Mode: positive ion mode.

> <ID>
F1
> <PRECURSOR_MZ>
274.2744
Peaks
(102.093,4) C5H12NO+
(106.087,12) C4H12NO2+
(152.944,3)
(179.094,3)
(181.153,3)
(199.221,3)
(211.064,3)
(228.242,3)
(230.246,7) C14H32NO+ loss of C2H4O
(231.247,4)
(256.261,29) C16H34NO+ loss of H2O
(257.271,6)
(266.877,3)
(274.275,100) C16H36NO2+ (precursor)
//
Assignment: Best ion formula, uncertain: C16H36NO2+. Retention time: 2.0 min.
Ranked candidates: 19% Palmitic acid, CCCCCCCCCCCCCCCC(=O)O as [M+NH4]+; 4% Lauryldiethanolamine, CCCCCCCCCCCCN(CCO)CCO as [M+H]+; 77% other

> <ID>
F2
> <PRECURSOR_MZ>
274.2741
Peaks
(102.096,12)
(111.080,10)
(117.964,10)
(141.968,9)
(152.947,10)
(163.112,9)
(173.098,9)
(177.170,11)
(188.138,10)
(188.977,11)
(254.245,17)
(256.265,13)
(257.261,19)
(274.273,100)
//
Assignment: Best ion formula, uncertain: C16H36NO2+. This scan alone may not settle the call. Retention time: 6.0 min.

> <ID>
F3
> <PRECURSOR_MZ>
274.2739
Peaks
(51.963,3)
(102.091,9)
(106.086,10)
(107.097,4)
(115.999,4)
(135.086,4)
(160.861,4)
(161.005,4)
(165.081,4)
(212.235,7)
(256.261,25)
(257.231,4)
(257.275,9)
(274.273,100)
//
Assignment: Best ion formula, uncertain: C16H36NO2+. Retention time: 18.0 min.

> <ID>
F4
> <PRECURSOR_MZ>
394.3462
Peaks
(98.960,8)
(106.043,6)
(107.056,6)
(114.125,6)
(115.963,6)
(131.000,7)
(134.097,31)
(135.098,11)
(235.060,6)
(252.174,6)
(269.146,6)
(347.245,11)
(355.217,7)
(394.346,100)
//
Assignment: Best ion formula, uncertain: C28H44N+. This scan alone may not settle the call. Retention time: 18.9 min.

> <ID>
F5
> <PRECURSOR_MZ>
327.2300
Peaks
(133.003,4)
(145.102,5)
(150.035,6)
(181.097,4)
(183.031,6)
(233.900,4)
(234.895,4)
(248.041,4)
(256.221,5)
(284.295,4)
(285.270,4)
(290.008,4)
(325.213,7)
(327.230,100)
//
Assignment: Best ion formula, uncertain: C20H32NaO2+. This ion alone may not settle the call. Retention time: 10.6 min.

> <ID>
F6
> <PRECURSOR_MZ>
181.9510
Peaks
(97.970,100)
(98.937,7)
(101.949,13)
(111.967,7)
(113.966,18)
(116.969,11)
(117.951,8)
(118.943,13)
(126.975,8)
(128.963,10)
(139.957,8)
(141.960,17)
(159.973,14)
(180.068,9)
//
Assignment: Reads as inorganic or metal-containing ion. This scan alone may not settle the call. Retention time: 4.3 min.

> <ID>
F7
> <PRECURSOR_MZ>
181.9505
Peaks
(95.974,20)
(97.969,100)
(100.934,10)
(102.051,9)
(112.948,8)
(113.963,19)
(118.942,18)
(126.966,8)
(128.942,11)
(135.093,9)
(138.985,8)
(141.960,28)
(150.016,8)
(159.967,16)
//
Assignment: Reads as inorganic or metal-containing ion. Retention time: 8.3 min.

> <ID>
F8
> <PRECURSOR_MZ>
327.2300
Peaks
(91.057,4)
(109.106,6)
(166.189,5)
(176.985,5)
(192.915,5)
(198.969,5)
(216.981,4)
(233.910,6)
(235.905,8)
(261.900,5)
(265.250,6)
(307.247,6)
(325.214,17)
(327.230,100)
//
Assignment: Best ion formula, uncertain: C20H32NaO2+. This ion alone may not settle the call. Retention time: 10.6 min.

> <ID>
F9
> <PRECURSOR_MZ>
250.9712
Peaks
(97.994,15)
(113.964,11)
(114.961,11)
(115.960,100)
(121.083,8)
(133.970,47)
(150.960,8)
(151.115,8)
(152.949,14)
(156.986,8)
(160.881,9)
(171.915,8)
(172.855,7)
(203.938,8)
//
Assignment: Candidate ion formulas, none certain: C7H8ClN2O2S2+, score 0.57. Top candidate: [M+H]+ of C7H7ClN2O2S2. If C7H8ClN2O2S2+: assigned ions: 156.986 C7H6ClS+, 150.960 C4H4ClO2S+, 115.960 C3H2NS2+, 114.961 CH4ClO2S+, 113.964 C3NO2S+. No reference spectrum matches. Retention time: 4.1 min.

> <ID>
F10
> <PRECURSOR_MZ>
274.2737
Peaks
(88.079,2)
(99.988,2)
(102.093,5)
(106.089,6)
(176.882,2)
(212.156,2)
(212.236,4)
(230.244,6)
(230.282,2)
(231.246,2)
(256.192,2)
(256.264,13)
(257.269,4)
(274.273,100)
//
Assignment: Best ion formula, uncertain: C16H36NO2+. Retention time: 13.9 min.

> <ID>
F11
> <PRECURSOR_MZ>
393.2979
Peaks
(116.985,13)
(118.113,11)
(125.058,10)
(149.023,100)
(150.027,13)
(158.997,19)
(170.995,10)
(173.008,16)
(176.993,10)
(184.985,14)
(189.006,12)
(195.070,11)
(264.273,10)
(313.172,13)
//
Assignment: Best ion formula, uncertain: C22H42NaO4+. This scan alone may not settle the call. Retention time: 7.1 min.

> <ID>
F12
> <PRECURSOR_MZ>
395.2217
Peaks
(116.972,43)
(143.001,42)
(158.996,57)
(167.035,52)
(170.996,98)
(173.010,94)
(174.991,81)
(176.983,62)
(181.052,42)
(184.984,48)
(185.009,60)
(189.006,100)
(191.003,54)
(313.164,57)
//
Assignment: Reads as metal adduct ion. This scan alone may not settle the call. Retention time: 3.1 min.

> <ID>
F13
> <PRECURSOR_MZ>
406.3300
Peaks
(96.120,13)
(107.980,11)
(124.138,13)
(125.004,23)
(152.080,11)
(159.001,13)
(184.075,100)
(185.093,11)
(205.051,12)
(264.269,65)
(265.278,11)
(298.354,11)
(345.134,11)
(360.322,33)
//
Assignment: Precursor loses CH2O2 to 360.322. Candidate ion formulas, none certain: C25H44NO3+, score 0.44; C20H44N3O5+, score 0.11. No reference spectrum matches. Retention time: 19.3 min.

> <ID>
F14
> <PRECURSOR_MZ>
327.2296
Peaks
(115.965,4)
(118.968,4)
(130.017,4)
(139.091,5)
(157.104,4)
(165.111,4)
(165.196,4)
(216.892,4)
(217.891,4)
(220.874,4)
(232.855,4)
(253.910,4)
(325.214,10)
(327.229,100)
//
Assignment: Best ion formula, uncertain: C20H32NaO2+. This ion alone may not settle the call. Retention time: 14.6 min.

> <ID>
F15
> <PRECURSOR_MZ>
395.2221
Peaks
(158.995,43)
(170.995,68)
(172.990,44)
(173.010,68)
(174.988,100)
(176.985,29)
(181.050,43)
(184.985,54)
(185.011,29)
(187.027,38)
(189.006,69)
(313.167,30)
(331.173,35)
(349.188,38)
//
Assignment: Reads as metal adduct ion. This scan alone may not settle the call. Retention time: 15.1 min.

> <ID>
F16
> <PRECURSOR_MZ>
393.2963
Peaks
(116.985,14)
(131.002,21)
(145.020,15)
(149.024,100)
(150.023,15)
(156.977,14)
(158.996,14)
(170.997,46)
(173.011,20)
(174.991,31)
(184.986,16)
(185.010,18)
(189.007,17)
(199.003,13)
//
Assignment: Best ion formula, uncertain: C22H42NaO4+. This scan alone may not settle the call. Much of the strong signal is not assigned to this ion. Retention time: 7.1 min.

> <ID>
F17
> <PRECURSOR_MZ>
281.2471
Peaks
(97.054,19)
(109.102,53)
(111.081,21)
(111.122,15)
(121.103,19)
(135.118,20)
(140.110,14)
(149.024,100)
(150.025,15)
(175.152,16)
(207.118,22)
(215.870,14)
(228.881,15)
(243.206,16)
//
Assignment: Small ions: 135.118 C10H15+, 109.102 C8H13+. No confident formula. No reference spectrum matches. Retention time: 6.7 min.

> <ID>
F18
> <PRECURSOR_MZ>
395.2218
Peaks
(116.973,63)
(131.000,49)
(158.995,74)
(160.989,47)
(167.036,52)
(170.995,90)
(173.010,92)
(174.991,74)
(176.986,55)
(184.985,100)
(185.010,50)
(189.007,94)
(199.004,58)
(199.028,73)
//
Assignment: Reads as metal adduct ion. This scan alone may not settle the call. Retention time: 7.1 min.

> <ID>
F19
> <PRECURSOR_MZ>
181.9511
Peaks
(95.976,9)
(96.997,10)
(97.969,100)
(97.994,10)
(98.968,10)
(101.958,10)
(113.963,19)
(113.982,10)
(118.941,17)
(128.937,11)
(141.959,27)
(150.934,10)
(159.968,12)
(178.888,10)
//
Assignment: Reads as inorganic or metal-containing ion. This scan alone may not settle the call. Retention time: 8.4 min.

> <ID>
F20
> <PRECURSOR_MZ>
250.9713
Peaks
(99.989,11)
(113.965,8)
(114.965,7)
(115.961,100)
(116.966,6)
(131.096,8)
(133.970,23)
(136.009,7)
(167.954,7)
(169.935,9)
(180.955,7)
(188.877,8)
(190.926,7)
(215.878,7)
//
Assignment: Candidate ion formulas, none certain: C7H8ClN2O2S2+, score 0.23. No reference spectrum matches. Retention time: 12.3 min.

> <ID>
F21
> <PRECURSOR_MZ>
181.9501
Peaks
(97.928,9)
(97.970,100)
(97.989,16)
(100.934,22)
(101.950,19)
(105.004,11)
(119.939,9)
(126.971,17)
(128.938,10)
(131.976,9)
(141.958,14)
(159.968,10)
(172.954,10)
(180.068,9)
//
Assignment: Reads as inorganic or metal-containing ion. This scan alone may not settle the call. Retention time: 4.4 min.

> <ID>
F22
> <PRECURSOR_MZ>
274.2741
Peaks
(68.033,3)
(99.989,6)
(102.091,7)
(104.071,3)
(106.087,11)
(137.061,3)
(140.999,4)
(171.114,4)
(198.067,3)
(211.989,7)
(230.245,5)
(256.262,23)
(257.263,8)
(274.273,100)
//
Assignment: Best ion formula, uncertain: C16H36NO2+. Retention time: 6.0 min.

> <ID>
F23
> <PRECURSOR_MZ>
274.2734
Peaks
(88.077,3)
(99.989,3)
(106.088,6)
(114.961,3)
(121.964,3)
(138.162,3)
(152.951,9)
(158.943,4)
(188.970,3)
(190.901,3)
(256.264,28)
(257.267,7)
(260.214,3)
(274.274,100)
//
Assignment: Best ion formula, uncertain: C16H36NO2+. Retention time: 10.0 min.

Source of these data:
Species: Homo sapiens
MS platform: maXis
Study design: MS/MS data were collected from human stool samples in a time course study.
Material: stool
Method: maXis instrument, MS/MS
Study: Human Stool Study from Human Stool
